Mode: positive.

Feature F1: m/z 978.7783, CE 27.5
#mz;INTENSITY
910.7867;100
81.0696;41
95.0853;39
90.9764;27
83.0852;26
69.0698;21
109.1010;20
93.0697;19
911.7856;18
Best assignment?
Small ions: 109.1010 C8H13+, 95.0853 C7H11+, 93.0697 C7H9+, 83.0852 C6H11+, 81.0696 C6H9+, 69.0698 C5H9+. No formula scored well. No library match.

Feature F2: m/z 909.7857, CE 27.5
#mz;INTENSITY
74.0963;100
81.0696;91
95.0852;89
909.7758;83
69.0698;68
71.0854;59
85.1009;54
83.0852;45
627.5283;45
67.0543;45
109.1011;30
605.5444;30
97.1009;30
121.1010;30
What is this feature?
Small ions: 121.1010 C9H13+, 109.1011 C8H13+, 97.1009 C7H13+, 95.0852 C7H11+, 85.1009 C6H13+, 83.0852 C6H11+, 81.0696 C6H9+, 74.0963 C4H12N+, 71.0854 C5H11+, 69.0698 C5H9+, 67.0543 C5H7+. No formula scored well. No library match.

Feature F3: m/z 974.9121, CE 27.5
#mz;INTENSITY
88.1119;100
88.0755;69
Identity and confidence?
Small ions: 88.1119 C5H14N+, 88.0755 C4H10NO+. No formula scored well. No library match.

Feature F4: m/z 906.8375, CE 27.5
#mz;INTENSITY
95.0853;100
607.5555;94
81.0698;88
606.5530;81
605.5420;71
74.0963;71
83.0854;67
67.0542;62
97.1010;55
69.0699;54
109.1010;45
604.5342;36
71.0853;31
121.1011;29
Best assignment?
Ion formula C57H110NO6+; adduct and structure open. Class: Glycerolipids. The selected precursor is its M+2 isotope peak.

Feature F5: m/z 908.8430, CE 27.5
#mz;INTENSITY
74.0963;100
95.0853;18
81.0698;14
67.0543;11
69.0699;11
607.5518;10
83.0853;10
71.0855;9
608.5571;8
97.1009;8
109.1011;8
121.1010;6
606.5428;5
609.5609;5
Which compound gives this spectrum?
Small ions: 121.1010 C9H13+, 109.1011 C8H13+, 97.1009 C7H13+, 95.0853 C7H11+, 83.0853 C6H11+, 81.0698 C6H9+, 74.0963 C4H12N+, 71.0855 C5H11+, 69.0699 C5H9+, 67.0543 C5H7+. No formula scored well. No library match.

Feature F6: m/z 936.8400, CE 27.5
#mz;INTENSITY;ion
102.1275;100;
74.0963;69;
71.0855;26;C5H11+
85.1010;19;C6H13+
95.0853;15;C7H11+
591.5715;13;C39H75O3+
83.0852;11;C6H11+
81.0698;11;C6H9+
69.0697;10;C5H9+
75.0996;10;
67.0542;10;C5H7+
75.0552;9;
97.1010;8;C7H13+
109.1011;8;C8H13+
Identity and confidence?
Ion formula probably C61H110NO5+.

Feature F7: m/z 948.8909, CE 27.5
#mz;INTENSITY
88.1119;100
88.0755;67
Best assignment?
Ion formula probably C60H118NO6+.

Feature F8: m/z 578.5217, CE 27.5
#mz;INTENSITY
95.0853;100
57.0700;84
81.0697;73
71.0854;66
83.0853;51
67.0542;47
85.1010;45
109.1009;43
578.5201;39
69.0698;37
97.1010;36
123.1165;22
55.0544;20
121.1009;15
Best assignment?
Small ions: 123.1165 C9H15+, 121.1009 C9H13+, 109.1009 C8H13+, 97.1010 C7H13+, 95.0853 C7H11+, 85.1010 C6H13+, 83.0853 C6H11+, 81.0697 C6H9+, 71.0854 C5H11+, 69.0698 C5H9+, 67.0542 C5H7+, 57.0700 C4H9+, 55.0544 C4H7+. No formula scored well. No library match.

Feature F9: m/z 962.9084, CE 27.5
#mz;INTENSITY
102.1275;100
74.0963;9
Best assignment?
Ion formula probably C61H120NO6+.

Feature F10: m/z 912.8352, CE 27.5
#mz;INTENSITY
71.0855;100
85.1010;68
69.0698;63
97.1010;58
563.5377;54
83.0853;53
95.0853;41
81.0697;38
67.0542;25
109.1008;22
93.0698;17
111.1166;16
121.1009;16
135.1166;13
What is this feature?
Small ions: 135.1166 C10H15+, 121.1009 C9H13+, 111.1166 C8H15+, 109.1008 C8H13+, 97.1010 C7H13+, 95.0853 C7H11+, 93.0698 C7H9+, 85.1010 C6H13+, 83.0853 C6H11+, 81.0697 C6H9+, 71.0855 C5H11+, 69.0698 C5H9+, 67.0542 C5H7+. No formula scored well. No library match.

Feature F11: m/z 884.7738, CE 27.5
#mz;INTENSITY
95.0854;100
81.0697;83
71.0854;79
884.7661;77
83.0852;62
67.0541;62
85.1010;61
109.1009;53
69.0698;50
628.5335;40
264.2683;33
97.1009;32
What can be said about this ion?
Ion formula probably C55H104NaO6+.

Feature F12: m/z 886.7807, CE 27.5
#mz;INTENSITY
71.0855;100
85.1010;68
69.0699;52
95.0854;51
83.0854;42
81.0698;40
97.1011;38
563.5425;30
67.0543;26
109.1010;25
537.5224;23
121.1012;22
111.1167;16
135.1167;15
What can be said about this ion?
Small ions: 135.1167 C10H15+, 121.1012 C9H13+, 111.1167 C8H15+, 109.1010 C8H13+, 97.1011 C7H13+, 95.0854 C7H11+, 85.1010 C6H13+, 83.0854 C6H11+, 81.0698 C6H9+, 71.0855 C5H11+, 69.0699 C5H9+, 67.0543 C5H7+. No formula scored well. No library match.

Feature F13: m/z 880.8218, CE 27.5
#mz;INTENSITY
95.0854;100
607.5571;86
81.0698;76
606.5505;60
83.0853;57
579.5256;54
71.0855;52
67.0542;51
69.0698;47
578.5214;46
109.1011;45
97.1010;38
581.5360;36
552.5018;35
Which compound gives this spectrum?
Ion formula probably C55H108NO6+. The selected precursor is its M+2 isotope peak.

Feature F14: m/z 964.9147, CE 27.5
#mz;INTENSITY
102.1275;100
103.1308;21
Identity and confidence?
Ion formula probably C61H120NO6+. The selected precursor is its M+2 isotope peak.

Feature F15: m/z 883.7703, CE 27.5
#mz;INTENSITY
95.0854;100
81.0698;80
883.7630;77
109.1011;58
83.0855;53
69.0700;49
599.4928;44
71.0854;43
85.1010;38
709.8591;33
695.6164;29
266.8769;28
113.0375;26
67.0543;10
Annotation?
Small ions: 109.1011 C8H13+, 95.0854 C7H11+, 85.1010 C6H13+, 83.0855 C6H11+, 81.0698 C6H9+, 71.0854 C5H11+, 69.0700 C5H9+, 67.0543 C5H7+. No formula scored well. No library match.

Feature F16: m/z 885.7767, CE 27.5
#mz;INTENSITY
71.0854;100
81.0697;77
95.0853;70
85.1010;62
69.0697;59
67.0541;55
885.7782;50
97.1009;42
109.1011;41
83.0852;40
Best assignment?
Ion formula probably C55H104NaO6+.

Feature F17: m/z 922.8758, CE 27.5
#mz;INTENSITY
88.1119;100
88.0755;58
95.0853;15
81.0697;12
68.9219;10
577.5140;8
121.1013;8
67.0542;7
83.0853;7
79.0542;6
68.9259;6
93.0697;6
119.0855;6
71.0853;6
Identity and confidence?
Small ions: 121.1013 C9H13+, 119.0855 C9H11+, 95.0853 C7H11+, 93.0697 C7H9+, 88.1119 C5H14N+, 88.0755 C4H10NO+, 83.0853 C6H11+, 81.0697 C6H9+, 79.0542 C6H7+, 71.0853 C5H11+, 67.0542 C5H7+. No formula scored well. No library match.

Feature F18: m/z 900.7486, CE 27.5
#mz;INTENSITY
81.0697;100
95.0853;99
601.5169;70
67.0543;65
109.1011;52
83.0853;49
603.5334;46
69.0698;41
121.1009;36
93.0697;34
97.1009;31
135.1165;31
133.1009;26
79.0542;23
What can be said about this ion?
Small ions: 135.1165 C10H15+, 133.1009 C10H13+, 121.1009 C9H13+, 109.1011 C8H13+, 97.1009 C7H13+, 95.0853 C7H11+, 93.0697 C7H9+, 83.0853 C6H11+, 81.0697 C6H9+, 79.0542 C6H7+, 69.0698 C5H9+, 67.0543 C5H7+. No formula scored well. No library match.

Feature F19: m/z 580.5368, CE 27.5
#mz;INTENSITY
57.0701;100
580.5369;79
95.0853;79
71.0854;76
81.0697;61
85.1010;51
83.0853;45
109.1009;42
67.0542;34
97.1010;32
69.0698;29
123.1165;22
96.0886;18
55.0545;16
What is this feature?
Small ions: 123.1165 C9H15+, 109.1009 C8H13+, 97.1010 C7H13+, 95.0853 C7H11+, 85.1010 C6H13+, 83.0853 C6H11+, 81.0697 C6H9+, 71.0854 C5H11+, 69.0698 C5H9+, 67.0542 C5H7+, 57.0701 C4H9+, 55.0545 C4H7+. No formula scored well. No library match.

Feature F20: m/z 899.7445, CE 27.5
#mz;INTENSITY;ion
81.0696;100;C6H9+
67.0542;96;C5H7+
95.0853;82;C7H11+
109.1011;51;C8H13+
601.5201;49;
83.0854;47;C6H11+
69.0697;44;C5H9+
93.0696;42;C7H9+
121.1008;41;C9H13+
107.0853;39;C8H11+
97.1013;37;C7H13+
79.0540;36;C6H7+
71.0854;34;C5H11+
135.1163;30;C10H15+
Annotation?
Ion formula probably C55H104KO6+.

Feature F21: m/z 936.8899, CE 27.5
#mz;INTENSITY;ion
102.1275;100;
74.0963;38;
71.0855;12;C5H11+
85.1010;9;C6H13+
591.5691;6;C39H75O3+
81.0698;6;C6H9+
95.0852;5;C7H11+
75.0995;5;
75.0552;5;
97.1010;5;C7H13+
69.0698;4;C5H9+
67.0542;4;C5H7+
Identity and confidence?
Ion formula probably C59H118NO6+.

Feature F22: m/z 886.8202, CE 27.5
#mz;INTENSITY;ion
71.0854;100;C5H11+
85.1010;74;C6H13+
537.5233;58;C35H69O3+
95.0854;23;C7H11+
81.0697;23;C6H9+
69.0698;19;C5H9+
613.5541;15;C41H73O3+
315.2681;14;C22H35O+
83.0854;13;C6H11+
67.0542;12;C5H7+
97.1011;11;C7H13+
109.1010;11;C8H13+
121.1011;10;C9H13+
119.0853;9;C9H11+
What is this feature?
Ion formula probably C57H108NO5+.

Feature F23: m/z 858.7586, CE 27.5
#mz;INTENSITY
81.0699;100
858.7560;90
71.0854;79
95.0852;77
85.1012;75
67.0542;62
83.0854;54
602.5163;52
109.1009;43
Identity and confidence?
Ion formula probably C53H102NaO6+.

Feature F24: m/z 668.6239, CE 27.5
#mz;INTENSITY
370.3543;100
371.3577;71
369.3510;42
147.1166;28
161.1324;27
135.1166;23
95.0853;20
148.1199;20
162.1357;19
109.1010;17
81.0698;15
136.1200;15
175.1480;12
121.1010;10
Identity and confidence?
Ion formula C45H80NO2+; adduct and structure open. The selected precursor is its M+2 isotope peak.

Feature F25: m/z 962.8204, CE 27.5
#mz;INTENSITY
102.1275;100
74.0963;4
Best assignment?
Ion formula C61H110NaO6+; adduct and structure open. The selected precursor is its M+1 isotope peak.

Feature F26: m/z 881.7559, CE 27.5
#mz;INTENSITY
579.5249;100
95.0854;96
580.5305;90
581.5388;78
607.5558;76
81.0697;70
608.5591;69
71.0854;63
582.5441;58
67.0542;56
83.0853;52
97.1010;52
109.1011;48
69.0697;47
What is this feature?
Ion formula probably C55H102NaO6+.

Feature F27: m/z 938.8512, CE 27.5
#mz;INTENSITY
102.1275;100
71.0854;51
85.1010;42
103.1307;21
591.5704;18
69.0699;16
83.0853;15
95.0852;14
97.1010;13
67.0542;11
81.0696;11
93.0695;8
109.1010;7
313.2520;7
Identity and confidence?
Small ions: 109.1010 C8H13+, 102.1275 C6H16N+, 97.1010 C7H13+, 95.0852 C7H11+, 93.0695 C7H9+, 85.1010 C6H13+, 83.0853 C6H11+, 81.0696 C6H9+, 71.0854 C5H11+, 69.0699 C5H9+, 67.0542 C5H7+. No formula scored well. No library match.

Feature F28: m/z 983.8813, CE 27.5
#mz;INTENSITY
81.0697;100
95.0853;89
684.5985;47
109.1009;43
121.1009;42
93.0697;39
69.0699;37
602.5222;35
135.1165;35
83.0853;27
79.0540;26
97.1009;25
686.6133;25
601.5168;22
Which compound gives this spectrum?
Small ions: 135.1165 C10H15+, 121.1009 C9H13+, 109.1009 C8H13+, 97.1009 C7H13+, 95.0853 C7H11+, 93.0697 C7H9+, 83.0853 C6H11+, 81.0697 C6H9+, 79.0540 C6H7+, 69.0699 C5H9+. No formula scored well. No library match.

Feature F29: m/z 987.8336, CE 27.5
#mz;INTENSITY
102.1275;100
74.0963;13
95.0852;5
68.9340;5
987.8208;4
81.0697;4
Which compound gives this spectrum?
Small ions: 102.1275 C6H16N+, 95.0852 C7H11+, 74.0963 C4H12N+. No formula scored well. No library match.
